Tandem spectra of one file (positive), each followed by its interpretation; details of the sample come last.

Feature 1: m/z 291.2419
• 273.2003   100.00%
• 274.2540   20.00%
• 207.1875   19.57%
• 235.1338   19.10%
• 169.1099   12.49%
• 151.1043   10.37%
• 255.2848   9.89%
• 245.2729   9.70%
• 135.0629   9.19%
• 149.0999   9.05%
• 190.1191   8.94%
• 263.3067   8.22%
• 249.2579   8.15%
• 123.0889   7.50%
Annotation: Tentative composition C18H31N2O+. This scan alone may not settle the call. Much of the strong signal is not assigned to this ion. RT = 634 s

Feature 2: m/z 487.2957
• 375.1716   100.00% <C21H28O4P+>
• 319.1090   17.53% <C17H20O4P+>
• 431.2342   14.76% <C25H36O4P+ loss of C4H8>
• 140.1434   11.19%
• 374.3018   4.51%
Annotation: Tentatively CC(C)(C)c1cc2c(c(C(C)(C)C)c1)OP(=O)(O)Oc1c(cc(C(C)(C)C)cc1C(C)(C)C)C2 (C29H43O4P, [M+H]+). Likely class: Organic phosphoric acids and derivatives. RT = 634 s.
Chance of each structure for C29H43O4P [M+H]+: CC(C)(C)c1cc2c(c(C(C)(C)C)c1)OP(=O)(O)Oc1c(cc(C(C)(C)C)cc1C(C)(C)C)C2 (51%); CC(C)(C)c1ccc2c(C(C)(C)C)c1Cc1c(C(C)(C)C)ccc(c1C(C)(C)C)OP(=O)(O)O2 (4%); COP1(=O)Oc2c(cc(C(C)(C)C)cc2C(C)(C)C)-c2cc(C(C)(C)C)cc(C(C)(C)C)c2O1 (4%); CC(C)(C)c1cc2c(c(C(C)(C)C)c1)Cc1c(cc(C(C)(C)C)cc1C(C)(C)C)OP(=O)(O)O2 (4%); something else (37%)

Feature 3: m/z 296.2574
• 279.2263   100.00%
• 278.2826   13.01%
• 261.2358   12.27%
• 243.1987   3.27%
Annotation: Tentative composition C18H34NO2+. Much of the strong signal is not assigned to this ion. RT = 638 s

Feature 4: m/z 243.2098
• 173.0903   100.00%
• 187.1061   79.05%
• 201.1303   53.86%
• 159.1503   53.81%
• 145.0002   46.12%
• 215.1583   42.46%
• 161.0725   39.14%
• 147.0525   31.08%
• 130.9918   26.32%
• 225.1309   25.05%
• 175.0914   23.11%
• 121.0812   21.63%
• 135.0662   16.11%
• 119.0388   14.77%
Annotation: Ion formula C18H27+; adduct and structure open. This scan alone may not settle the call. Much of the strong signal is not assigned to this ion. RT = 639 s

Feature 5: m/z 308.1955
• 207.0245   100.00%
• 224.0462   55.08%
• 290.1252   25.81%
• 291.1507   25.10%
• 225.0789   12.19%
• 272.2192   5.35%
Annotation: Ion formula C16H26N3O3+; adduct and structure open. This scan alone may not settle the call. Much of the strong signal is not assigned to this ion. RT = 647 s

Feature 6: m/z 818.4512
• 201.1120   100.00% <C10H17O4+>
• 183.1016   41.85% <C10H15O3+>
• 129.0545   39.31% <C6H9O3+>
• 111.0438   38.65% <C6H7O2+>
• 255.1589   20.84% <C14H23O4+>
• 401.2164   18.12% <C20H33O8+>
• 101.0595   9.96% <C5H9O2+>
• 329.1594   8.94% <C16H25O7+>
• 311.1484   6.46% <C16H23O6+>
• 147.0652   4.88% <C6H11O4+>
• 383.2059   4.63% <C20H31O7+>
Annotation: Tentatively O=C1CCCCC(=O)OCCCCOC(=O)CCCCC(=O)OCCCCOC(=O)CCCCC(=O)OCCCCOC(=O)CCCCC(=O)OCCCCO1 (C40H64O16, [M+NH4]+). RT = 647 s.
Chance of each structure for C40H64O16 [M+NH4]+: O=C1CCCCC(=O)OCCCCOC(=O)CCCCC(=O)OCCCCOC(=O)CCCCC(=O)OCCCCOC(=O)CCCCC(=O)OCCCCO1 (61%); something else (39%)

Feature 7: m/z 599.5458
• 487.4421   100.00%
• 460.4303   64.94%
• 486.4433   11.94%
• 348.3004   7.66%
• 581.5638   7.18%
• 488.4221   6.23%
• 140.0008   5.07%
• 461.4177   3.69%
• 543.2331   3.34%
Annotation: Ion formula C35H67N8+; adduct and structure open. This scan alone may not settle the call. Much of the strong signal is not assigned to this ion. RT = 652 s

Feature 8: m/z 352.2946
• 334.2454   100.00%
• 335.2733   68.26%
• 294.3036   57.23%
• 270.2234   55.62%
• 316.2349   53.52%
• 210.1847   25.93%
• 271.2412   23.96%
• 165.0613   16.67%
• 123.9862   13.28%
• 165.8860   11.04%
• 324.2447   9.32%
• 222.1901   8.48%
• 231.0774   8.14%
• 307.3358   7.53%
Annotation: Tentative composition C20H38N3O2+. This scan alone may not settle the call. RT = 653 s

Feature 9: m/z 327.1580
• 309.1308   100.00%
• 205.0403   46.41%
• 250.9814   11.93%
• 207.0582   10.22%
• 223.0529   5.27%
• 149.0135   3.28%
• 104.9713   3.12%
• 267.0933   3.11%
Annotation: Ion formula C20H23O4+; adduct and structure open. This scan alone may not settle the call. Much of the strong signal is not assigned to this ion. RT = 657 s

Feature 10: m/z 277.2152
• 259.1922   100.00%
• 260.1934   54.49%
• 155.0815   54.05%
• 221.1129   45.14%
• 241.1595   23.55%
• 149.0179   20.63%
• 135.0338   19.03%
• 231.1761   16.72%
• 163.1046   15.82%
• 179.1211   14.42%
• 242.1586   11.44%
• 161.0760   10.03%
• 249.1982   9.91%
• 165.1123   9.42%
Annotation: Tentative composition C18H29O2+. This scan alone may not settle the call. Much of the strong signal is not assigned to this ion. RT = 658 s

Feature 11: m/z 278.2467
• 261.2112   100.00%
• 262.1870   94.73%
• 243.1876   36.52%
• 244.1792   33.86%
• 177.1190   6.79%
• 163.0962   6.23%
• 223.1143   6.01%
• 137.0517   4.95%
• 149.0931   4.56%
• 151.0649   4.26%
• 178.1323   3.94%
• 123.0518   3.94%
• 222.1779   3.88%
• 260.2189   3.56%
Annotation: Ion formula C18H32NO+; adduct and structure open. This scan alone may not settle the call. Much of the strong signal is not assigned to this ion. RT = 661 s

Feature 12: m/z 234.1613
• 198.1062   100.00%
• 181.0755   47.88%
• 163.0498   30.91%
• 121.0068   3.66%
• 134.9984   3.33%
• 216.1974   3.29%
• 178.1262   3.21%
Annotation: Tentative composition C12H25ClNO+. This scan alone may not settle the call. Much of the strong signal is not assigned to this ion. RT = 665 s

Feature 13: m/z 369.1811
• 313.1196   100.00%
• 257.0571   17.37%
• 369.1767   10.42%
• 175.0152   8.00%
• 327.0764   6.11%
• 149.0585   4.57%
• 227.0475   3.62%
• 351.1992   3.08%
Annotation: Mass differences fit C4H8 to 313.1196. Candidate ion formulas, none certain: C19H30O5P+ (score 0.42, explains 49%). RT = 671 s

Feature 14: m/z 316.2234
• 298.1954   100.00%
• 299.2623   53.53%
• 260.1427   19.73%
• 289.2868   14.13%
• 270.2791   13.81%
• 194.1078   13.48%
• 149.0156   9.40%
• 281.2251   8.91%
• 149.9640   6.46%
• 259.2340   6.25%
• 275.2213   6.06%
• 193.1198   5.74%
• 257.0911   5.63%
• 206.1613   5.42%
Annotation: Ion formula C18H31NNaO2+; adduct and structure open. This ion alone may not settle the call. RT = 675 s

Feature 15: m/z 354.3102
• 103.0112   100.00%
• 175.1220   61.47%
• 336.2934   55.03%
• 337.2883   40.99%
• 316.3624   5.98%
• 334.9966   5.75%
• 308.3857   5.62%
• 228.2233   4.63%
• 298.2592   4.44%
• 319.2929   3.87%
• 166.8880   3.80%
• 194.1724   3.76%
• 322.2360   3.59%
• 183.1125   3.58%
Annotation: Likely siloxane background ion. This scan alone may not settle the call. RT = 677 s

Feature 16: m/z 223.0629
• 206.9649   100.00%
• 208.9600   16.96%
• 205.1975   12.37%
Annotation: Likely siloxane background ion. This scan alone may not settle the call. RT = 678 s

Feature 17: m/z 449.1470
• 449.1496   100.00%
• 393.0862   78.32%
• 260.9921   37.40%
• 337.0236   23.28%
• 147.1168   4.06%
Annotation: Mass differences fit C4H8 to 393.0862. Candidate ion formulas, none certain: C20H25N4O6S+ (score 0.61, explains 83%); C19H31O8P2+ (score 0.31, explains 87%). The first would be C20H24N4O6S as [M+H]+. Assuming C20H25N4O6S+: peaks explained: 393.0862 C16H17N4O6S+, 337.0236 C12H9N4O6S+, 260.9921 C6H5N4O6S+, 147.1168 C11H15+. RT = 678 s

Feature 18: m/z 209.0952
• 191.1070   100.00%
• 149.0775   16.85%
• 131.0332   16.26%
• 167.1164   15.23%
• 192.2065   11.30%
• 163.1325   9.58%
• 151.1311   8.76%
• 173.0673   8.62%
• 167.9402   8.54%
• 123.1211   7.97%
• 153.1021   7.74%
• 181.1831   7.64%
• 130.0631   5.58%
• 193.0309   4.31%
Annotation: Tentative composition C15H13O+. This scan alone may not settle the call. Much of the strong signal is not assigned to this ion. RT = 688 s

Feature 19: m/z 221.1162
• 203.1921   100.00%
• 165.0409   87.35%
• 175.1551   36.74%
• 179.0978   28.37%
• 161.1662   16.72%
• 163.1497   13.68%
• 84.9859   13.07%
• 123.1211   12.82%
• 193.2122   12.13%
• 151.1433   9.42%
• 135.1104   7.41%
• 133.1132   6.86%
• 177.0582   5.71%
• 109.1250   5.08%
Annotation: Ion formula C13H17O3+; adduct and structure open. This scan alone may not settle the call. Much of the strong signal is not assigned to this ion. RT = 690 s

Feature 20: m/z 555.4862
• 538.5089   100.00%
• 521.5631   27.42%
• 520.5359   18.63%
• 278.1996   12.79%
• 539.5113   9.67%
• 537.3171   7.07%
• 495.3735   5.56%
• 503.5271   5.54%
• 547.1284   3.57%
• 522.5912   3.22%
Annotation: Tentative composition C36H63N2O2+. This scan alone may not settle the call. Much of the strong signal is not assigned to this ion. RT = 695 s

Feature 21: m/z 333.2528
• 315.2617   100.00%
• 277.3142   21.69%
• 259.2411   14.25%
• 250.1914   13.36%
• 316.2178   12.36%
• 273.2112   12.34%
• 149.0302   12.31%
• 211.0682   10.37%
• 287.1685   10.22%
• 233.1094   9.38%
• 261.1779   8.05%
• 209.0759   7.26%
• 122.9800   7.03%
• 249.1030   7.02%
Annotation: Tentative composition C20H33N2O2+. This scan alone may not settle the call. RT = 697 s

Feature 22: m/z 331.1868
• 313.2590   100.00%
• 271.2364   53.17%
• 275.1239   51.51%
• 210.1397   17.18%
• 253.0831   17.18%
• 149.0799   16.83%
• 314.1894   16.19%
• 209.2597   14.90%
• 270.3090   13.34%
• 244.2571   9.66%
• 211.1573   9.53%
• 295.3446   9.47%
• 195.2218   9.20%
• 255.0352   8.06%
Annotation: Tentative composition C18H28NaO4+. This scan alone may not settle the call. Much of the strong signal is not assigned to this ion. RT = 698 s

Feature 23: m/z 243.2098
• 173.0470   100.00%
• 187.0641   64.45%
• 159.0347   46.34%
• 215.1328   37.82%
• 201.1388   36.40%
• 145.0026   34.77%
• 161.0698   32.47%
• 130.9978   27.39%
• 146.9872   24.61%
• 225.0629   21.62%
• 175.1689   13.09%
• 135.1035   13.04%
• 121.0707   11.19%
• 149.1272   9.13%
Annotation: Ion formula C18H27+; adduct and structure open. This scan alone may not settle the call. Much of the strong signal is not assigned to this ion. RT = 707 s

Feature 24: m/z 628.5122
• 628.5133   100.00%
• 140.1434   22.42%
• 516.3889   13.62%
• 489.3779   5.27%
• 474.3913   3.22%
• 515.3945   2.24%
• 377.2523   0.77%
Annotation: Candidate ion formulas, none certain: C36H70NO7+ (score 0.90, explains 100%). Assuming C36H70NO7+: peaks explained: 516.3889 C28H54NO7+, 515.3945 C29H55O7+, 489.3779 C27H53O7+, 140.1434 C9H18N+. RT = 713 s

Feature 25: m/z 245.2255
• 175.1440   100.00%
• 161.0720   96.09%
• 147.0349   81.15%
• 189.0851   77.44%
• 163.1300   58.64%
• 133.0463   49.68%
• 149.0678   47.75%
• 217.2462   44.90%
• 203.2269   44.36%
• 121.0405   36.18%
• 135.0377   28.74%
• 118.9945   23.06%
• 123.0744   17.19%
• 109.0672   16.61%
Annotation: Ion formula C18H29+; adduct and structure open. This scan alone may not settle the call. Much of the strong signal is not assigned to this ion. RT = 716 s

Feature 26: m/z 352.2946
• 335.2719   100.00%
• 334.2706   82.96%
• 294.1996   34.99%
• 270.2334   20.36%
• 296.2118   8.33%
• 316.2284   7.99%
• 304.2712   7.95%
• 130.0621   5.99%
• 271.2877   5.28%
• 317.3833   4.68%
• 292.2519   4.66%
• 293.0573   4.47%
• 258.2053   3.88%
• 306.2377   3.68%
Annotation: Tentative composition C20H38N3O2+. This scan alone may not settle the call. RT = 721 s

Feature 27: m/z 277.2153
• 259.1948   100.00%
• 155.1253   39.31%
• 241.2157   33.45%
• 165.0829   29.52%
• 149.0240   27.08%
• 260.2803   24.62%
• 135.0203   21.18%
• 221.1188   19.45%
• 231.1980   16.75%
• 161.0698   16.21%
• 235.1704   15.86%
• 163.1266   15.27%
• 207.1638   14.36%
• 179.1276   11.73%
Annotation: Ion formula C18H29O2+; adduct and structure open. This scan alone may not settle the call. Much of the strong signal is not assigned to this ion. RT = 725 s

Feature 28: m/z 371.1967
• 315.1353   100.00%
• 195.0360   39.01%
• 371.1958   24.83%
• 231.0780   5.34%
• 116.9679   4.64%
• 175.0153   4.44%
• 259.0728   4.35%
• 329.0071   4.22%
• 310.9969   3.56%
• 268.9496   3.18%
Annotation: Mass differences fit C4H8 to 315.1353. Candidate ion formulas, none certain: C19H32O5P+ (score 0.23, explains 72%). RT = 731 s

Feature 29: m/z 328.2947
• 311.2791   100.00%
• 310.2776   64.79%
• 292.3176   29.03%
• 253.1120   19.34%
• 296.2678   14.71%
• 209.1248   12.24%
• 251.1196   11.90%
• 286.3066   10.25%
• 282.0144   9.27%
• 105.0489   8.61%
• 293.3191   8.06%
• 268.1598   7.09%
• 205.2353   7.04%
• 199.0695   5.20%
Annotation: Tentative composition C18H38N3O2+. This scan alone may not settle the call. Much of the strong signal is not assigned to this ion. RT = 734 s

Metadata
Source: Homo sapiens
Acquired on: LTQ Orbitrap Velos
Treatment: icMERS-CoV infection
Method: lipidomics, positive mode
Material: Calu-3 2B4 cells
Time: 7 hours
Title: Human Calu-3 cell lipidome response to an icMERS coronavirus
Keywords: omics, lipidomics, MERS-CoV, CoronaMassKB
